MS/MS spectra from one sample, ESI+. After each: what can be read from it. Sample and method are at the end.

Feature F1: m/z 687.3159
105.0340	1000 [C7H5O+]
83.0499	385 [C5H7O+]
147.0806	370 [C10H11O+]
171.1171	333 [C13H15+]
55.0552	286 [C4H7+]
387.1961	280 [C26H27O3+]
405.2068	279 [C26H29O4+]
131.0495	221 [C9H7O+]
185.1326	214 [C14H17+]
231.1382	209 [C15H19O2+]
213.1276	207 [C15H17O+]
183.1172	200 [C14H15+]
159.0809	190 [C11H11O+]
91.0549	182 [C7H7+]
157.1015	181 [C12H13+]
119.0860	178 [C9H11+]
105.0703	169 [C8H9+]
161.0964	168 [C11H13O+]
259.1315	168
143.0856	160 [C11H11+]
199.1124	152 [C14H15O+]
117.0703	144 [C9H9+]
Assignment: [M+H]+ of C40H46O10; a weak lead is 1-O-Deacetyl-1-O-benzoylohchinolide B, CC=C(C)C(=O)OC1C2OCC3(C)C(OC(C)=O)CC(OC(=O)c4ccccc4)C(C)(C23)C2CC(=O)OC3CC(c4ccoc4)C(C)=C3C12C or something close to it. Collision energy 27.5.
Structure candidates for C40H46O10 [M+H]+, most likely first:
  0.10 1-O-Deacetyl-1-O-benzoylohchinolide B, CC=C(C)C(=O)OC1C2OCC3(C)C(OC(C)=O)CC(OC(=O)c4ccccc4)C(C)(C23)C2CC(=O)OC3CC(c4ccoc4)C(C)=C3C12C
  0.05 1-O-Deacetyl-1-O-tigloylohchinolide A, CC=C(C)C(=O)OC1CC(OC(C)=O)C2(C)COC3C(OC(=O)c4ccccc4)C4(C)C5=C(C)C(c6ccoc6)CC5OC(=O)CC4C1(C)C32
  0.85 other

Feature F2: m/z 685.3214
83.0498	1000 [C5H7O+]
55.0551	669 [C4H7+]
171.1170	282 [C13H15+]
213.1275	279 [C15H17O+]
183.1170	257 [C14H15+]
185.1327	249 [C14H17+]
91.0548	245 [C7H7+]
119.0859	226 [C9H11+]
157.1013	221 [C12H13+]
147.0804	188 [C10H11O+]
105.0704	180 [C8H9+]
143.0857	167 [C11H11+]
165.0910	156 [C10H13O2+]
131.0494	152 [C9H7O+]
433.2017	152 [C27H29O5+]
169.1016	150 [C13H13+]
245.1539	142 [C16H21O2+]
117.0700	136 [C9H9+]
373.1808	134 [C25H25O3+]
145.1011	131 [C11H13+]
197.0965	131 [C14H13O+]
115.0547	129 [C9H7+]
Assignment: C37H49O12+; most likely C37H48O12 as [M+H]+. No structure assigned. Collision energy 27.5.

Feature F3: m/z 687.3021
655.2763	1000 [C36H39N4O8+ (loss of CH4O)]
627.2830	254 [C35H39N4O7+ (loss of C2H4O2)]
131.0493	186 [C9H7O+]
237.1393	119 [C16H17N2+]
103.0547	101 [C8H7+]
609.2696	95
265.1330	77
325.1549	75 [C19H21N2O3+]
238.1463	62
637.2638	61
209.1070	60 [C14H13N2+]
623.2496	50 [C35H35N4O7+ (loss of C2H8O2)]
595.2529	47
223.1226	45 [C15H15N2+]
525.2512	44 [C31H33N4O4+]
297.1222	42
239.1543	41 [C16H19N2+]
267.1502	37
224.1315	36
266.1413	35
91.0549	32
210.1163	32
Assignment: C37H43N4O9+; most likely C37H42N4O9 as [M+H]+. No structure assigned. Collision energy 27.5.

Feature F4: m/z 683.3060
83.0498	1000 [C5H7O+]
55.0551	653 [C4H7+]
171.1169	253 [C13H15+]
157.1015	213 [C12H13+]
131.0492	188 [C9H7O+]
105.0704	176 [C8H9+]
419.1846	171
183.1166	162 [C14H15+]
161.0595	160 [C10H9O2+]
437.1950	139
119.0858	127 [C9H11+]
199.1123	115 [C14H15O+]
133.0649	107 [C9H9O+]
103.0548	106 [C8H7+]
169.1010	106 [C13H13+]
143.0857	105 [C11H11+]
213.1279	105 [C15H17O+]
91.0548	104 [C7H7+]
117.0701	101 [C9H9+]
345.1482	100
145.0650	97 [C10H9O+]
159.1168	97 [C12H15+]
Assignment: C37H47O12+; most likely C37H46O12 as [M+H]+. No structure assigned. Collision energy 27.5.

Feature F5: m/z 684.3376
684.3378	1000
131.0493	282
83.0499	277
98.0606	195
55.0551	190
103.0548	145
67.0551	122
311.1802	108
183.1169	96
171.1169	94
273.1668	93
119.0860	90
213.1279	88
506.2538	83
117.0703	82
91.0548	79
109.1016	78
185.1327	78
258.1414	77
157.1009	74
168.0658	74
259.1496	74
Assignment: Fragments with one fitting formula: 171.1169 C13H15+, 168.0658 C8H10NO3+, 119.0860 C9H11+, 117.0703 C9H9+, 109.1016 C8H13+, 103.0548 C8H7+, 98.0606 C5H8NO+, 91.0548 C7H7+, 83.0499 C5H7O+. Tentative formulas, best first: C37H50NO11+, score 0.47. Collision energy 27.5.

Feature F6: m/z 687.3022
687.3028	1000 [C37H43N4O9+ precursor]
655.2763	979 [C36H39N4O8+ (loss of CH4O)]
637.2651	610
480.2156	593
594.2479	562 [C31H36N3O9+ (loss of C6H7N)]
448.1896	527
67.0551	294 [C5H7+]
612.2558	245
609.2711	226 [C35H37N4O6+ (loss of C2H6O3)]
595.2553	217 [C34H35N4O6+ (loss of C3H8O3)]
468.2566	206 [C34H32N2+•]
79.0549	146 [C6H7+]
81.0706	138 [C6H9+]
405.1689	132 [C23H23N3O4+•]
109.1017	121 [C8H13+]
420.1955	121
613.2657	109 [C34H37N4O7+ (loss of C3H6O2)]
627.2844	109
534.2281	108 [C34H32NO5+]
93.0705	99 [C7H9+]
69.9976	97
95.0861	94 [C7H11+]
Assignment: C37H43N4O9+; most likely C37H42N4O9 as [M+H]+. No structure assigned. Class: Tetrapyrroles and derivatives. Collision energy 27.5.

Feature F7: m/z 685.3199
83.0498	1000 [C5H7O+]
55.0551	704 [C4H7+]
213.1273	347 [C15H17O+]
131.0492	346 [C9H7O+]
171.1170	344 [C13H15+]
157.1013	270 [C12H13+]
119.0858	259 [C9H11+]
183.1167	248 [C14H15+]
105.0704	239 [C8H9+]
185.1331	237 [C14H17+]
103.0549	208 [C8H7+]
91.0548	200 [C7H7+]
169.1013	199 [C13H13+]
161.0597	198 [C10H9O2+]
273.1480	197
147.0806	196 [C10H11O+]
117.0702	184 [C9H9+]
175.0755	181 [C11H11O2+]
133.1013	166 [C10H13+]
199.1122	164 [C14H15O+]
197.0956	163
159.0809	162 [C11H11O+]
Assignment: C37H49O12+; most likely C37H48O12 as [M+H]+. No structure assigned. Collision energy 27.5.

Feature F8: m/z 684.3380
566.2755	1000 [C32H40NO8+]
98.0606	874 [C5H8NO+]
584.2857	773 [C32H42NO9+]
666.3279	499 [C37H48NO10+ (loss of H2O)]
506.2546	376 [C30H36NO6+]
488.2434	342 [C30H34NO5+]
117.0703	333 [C9H9+]
83.0499	313 [C5H7O+]
168.0659	277 [C8H10NO3+]
213.1275	276 [C15H17O+]
70.0659	269 [C4H8N+]
55.0552	253 [C4H7+]
248.1287	239 [C14H18NO3+]
171.1169	217 [C13H15+]
199.1121	200 [C14H15O+]
470.2339	194
230.1180	193 [C14H16NO2+]
119.0859	187 [C9H11+]
548.2653	185 [C32H38NO7+]
150.0551	176 [C8H8NO2+]
157.1013	172 [C12H13+]
524.2647	170 [C30H38NO7+]
Assignment: Best ion formula, uncertain: C37H50NO11+. Collision energy 27.5.

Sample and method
Organism listed for the study: Melia azedarach
Acquired on: Q Exactive
Title: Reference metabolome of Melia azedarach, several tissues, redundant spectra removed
